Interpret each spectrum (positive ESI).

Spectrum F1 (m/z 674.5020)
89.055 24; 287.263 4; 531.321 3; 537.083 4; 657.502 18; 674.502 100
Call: Ion formula probably C33H72NO12+. This scan alone may not settle the call. RT = 147 s

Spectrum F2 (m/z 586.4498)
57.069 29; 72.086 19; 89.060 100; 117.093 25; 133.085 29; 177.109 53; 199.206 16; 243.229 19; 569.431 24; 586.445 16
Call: Ion C29H64NO10+, likely [M+NH4]+ of C29H60O10; structure open. Class: Organooxygen compounds. Confidence 0.83. RT = 148 s.
Fragment ions: 57.069 C4H9+ | 89.060 C4H9O2+ | 133.085 C6H13O3+ | 199.206 C13H27O+ | 243.229 C15H31O2+ | 586.445 precursor
Structure candidates for C29H60O10 [M+NH4]+, most likely first: CCCCCCCCCCCOCCOCCOCCOCCOCCOCCOCCOCCOCCO 0.43 | CCCCCCCCCCCCCOCOCOCCOCCOCCOCCOCCOCCOCCO 0.10 | CCCCCCCOCCOCCOCCOCCOCCOCCOCCOCCOCCOCCCC 0.04 | none of these 0.43

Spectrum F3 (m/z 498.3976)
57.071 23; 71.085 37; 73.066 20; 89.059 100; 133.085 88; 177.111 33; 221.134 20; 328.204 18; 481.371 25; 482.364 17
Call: [M+NH4]+ of C25H52O8; a weak lead is CCCCCCCCCCCOCCOCCOCCOCCOCCOCCOCCO or something close to it. Class: Organooxygen compounds. Confidence 0.51. RT = 149 s.
Fragment ions: 57.071 C4H9+ | 71.085 C5H11+ | 73.066 C4H9O+ | 89.059 C4H9O2+ | 133.085 C6H13O3+ | 177.111 C8H17O4+ | 481.371 C25H53O8+ | 482.364 C24H52NO8+
Structure candidates for C25H52O8 [M+NH4]+, most likely first: CCCCCCCCCCCOCCOCCOCCOCCOCCOCCOCCO 0.51 | none of these 0.49

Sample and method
Organism: Antarctic bacteria
Instrument: Agilent QTOF
Preparation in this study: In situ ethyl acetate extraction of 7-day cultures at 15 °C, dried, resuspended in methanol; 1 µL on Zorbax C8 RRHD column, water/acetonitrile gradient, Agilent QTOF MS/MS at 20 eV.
Treatment: sodium nitroprusside (SNP)
Medium: R2YE
Study: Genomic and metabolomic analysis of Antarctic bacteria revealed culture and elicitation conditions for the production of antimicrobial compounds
